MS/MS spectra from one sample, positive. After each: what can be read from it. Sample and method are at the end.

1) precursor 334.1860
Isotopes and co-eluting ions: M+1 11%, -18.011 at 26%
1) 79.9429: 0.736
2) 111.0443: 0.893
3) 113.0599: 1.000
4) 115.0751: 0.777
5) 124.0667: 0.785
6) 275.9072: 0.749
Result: Composition C15H28NO7+; not identified further. A better scan would help confirm this. Observed at 10.2 min. Collision energy 30.
Peak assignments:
m/z 115.0751 C6H11O2+
m/z 113.0599 C6H9O2+
m/z 111.0443 C6H7O2+

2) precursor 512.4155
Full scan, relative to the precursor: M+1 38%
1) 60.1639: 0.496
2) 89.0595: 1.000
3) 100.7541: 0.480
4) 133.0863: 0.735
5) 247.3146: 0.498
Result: [M+NH4]+ of C26H54O8; a weak lead is Dodecylheptaglycol, CCCCCCCCCCCCOCCOCCOCCOCCOCCOCCOCCO or something close to it. Observed at 10.1 min. Collision energy 30.
Peak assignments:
m/z 133.0863 C6H13O3+
m/z 89.0595 C4H9O2+
Chance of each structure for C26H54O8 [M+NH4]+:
Dodecylheptaglycol, CCCCCCCCCCCCOCCOCCOCCOCCOCCOCCOCCO (32%)
none of these (68%)

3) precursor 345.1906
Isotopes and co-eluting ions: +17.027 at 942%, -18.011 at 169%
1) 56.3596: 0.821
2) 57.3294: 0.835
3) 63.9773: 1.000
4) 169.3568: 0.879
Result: Ion formula probably C17H29O7+. Another ion of the same compound would help confirm this. Much of the strong signal is not assigned to this ion. Observed at 10.1 min. Collision energy 30.

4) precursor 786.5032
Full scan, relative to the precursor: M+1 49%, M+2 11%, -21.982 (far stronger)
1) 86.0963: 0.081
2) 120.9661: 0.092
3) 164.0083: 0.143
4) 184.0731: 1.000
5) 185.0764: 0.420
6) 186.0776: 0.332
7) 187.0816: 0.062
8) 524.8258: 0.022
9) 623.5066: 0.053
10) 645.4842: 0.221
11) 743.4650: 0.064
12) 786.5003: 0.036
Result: Ion formula probably C43H74NNaO8P+. Observed at 10.1 min. Collision energy 30.
Peak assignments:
m/z 786.5003 C43H74NNaO8P+ precursor
m/z 164.0083 C2H8NNaO4P+
m/z 86.0963 C5H12N+

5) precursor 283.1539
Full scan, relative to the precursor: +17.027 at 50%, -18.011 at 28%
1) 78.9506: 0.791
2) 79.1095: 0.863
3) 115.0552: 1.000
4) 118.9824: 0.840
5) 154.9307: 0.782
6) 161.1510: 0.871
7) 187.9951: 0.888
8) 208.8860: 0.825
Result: Ion formula probably C15H23O5+. Another ion of the same compound would help confirm this. Much of the strong signal is not assigned to this ion. Observed at 10.1 min. Collision energy 30.

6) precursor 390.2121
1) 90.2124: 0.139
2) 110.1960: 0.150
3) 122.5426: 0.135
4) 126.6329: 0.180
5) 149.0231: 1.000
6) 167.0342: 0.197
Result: Ion formula probably C18H32NO8+. A better scan would help confirm this. The spectrum may be mixed. Observed at 10.1 min. Collision energy 30.
Peak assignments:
m/z 167.0342 C8H7O4+
m/z 149.0231 C8H5O3+

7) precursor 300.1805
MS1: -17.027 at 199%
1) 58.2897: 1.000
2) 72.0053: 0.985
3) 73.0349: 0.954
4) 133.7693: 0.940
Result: Ion formula probably C15H26NO5+. A better scan would help confirm this. Much of the strong signal is not assigned to this ion. Observed at 10.1 min. Collision energy 30.

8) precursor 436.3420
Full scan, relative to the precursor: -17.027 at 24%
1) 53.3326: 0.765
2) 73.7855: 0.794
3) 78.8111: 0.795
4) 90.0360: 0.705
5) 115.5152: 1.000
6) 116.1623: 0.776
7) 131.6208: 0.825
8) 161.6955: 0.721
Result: Composition C26H46NO4+; not identified further. A better scan would help confirm this. Much of the strong signal is not assigned to this ion. Observed at 10.2 min. Collision energy 30.

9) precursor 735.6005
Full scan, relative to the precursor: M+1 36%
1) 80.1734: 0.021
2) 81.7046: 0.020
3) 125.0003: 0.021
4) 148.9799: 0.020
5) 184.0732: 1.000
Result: Ion formula probably C40H84N2O7P+. Class: Glycerophospholipids. Observed at 10.1 min. Collision energy 30.
Peak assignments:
m/z 184.0732 C5H15NO4P+

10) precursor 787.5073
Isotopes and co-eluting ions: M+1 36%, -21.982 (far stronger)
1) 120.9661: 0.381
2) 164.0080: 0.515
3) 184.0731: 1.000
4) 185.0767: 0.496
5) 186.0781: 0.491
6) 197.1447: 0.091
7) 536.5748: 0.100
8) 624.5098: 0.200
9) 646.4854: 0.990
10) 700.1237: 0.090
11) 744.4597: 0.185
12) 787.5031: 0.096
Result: Composition C43H74NNaO8P+; not identified further. Class: Glycerophospholipids. The selected precursor is its M+1 isotope peak. Observed at 10.1 min. Collision energy 30.

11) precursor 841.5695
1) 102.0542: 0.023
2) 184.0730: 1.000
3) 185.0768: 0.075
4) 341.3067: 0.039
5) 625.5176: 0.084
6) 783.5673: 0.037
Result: Ion formula probably C45H82N2O10P+. The spectrum may be mixed. Observed at 10.1 min. Collision energy 30.
Peak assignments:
m/z 625.5176 C41H69O4+
m/z 184.0730 C5H15NO4P+

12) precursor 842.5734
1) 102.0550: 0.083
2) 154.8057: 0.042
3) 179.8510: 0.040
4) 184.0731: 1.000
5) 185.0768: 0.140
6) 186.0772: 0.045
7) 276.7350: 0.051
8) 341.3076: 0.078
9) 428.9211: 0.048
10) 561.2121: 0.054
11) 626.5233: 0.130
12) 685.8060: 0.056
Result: Ion formula probably C45H82N2O10P+. The spectrum may be mixed. Observed at 10.1 min. Collision energy 30.

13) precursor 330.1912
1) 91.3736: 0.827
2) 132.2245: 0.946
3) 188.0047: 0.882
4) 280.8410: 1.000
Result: Ion formula probably C16H28NO6+. A better scan would help confirm this. Much of the strong signal is not assigned to this ion. The spectrum may be mixed. Observed at 10.1 min. Collision energy 30.

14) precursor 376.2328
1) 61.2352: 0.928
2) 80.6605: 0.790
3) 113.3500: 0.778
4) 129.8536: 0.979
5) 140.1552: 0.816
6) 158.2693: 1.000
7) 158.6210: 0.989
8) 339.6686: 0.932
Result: Ion formula probably C18H34NO7+. A better scan would help confirm this. Much of the strong signal is not assigned to this ion. The spectrum may be mixed. Observed at 10.1 min. Collision energy 30.

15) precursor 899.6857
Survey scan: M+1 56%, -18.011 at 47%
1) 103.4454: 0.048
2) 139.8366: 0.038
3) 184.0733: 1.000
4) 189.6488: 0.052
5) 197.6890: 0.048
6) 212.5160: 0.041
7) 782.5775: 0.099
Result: Likely the lipid PC 42:4;O (C50H92NO9P, [M+NH4]+). A better scan would help confirm this. Observed at 10.1 min. Collision energy 30.
Peak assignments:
m/z 184.0733 C5H15NO4P+

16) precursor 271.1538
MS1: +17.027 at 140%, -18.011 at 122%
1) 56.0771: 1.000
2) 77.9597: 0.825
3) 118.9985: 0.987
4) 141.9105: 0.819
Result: Composition C14H23O5+; not identified further. Another ion of the same compound would help confirm this. Much of the strong signal is not assigned to this ion. Observed at 10.1 min. Collision energy 30.

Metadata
Sample origin: Caenorhabditis elegans
MS platform: Thermo Orbitrap ID-X Tribrid
Material: whole worms (day 1 adults)
Method: positive mode lipidomics, C18
Time: day 1 adult
Medium: NGM plates with OP50, 51 mM NaCl
Genotype: wild type
Sample metadata: sample source: C.Elegans tissue
Study: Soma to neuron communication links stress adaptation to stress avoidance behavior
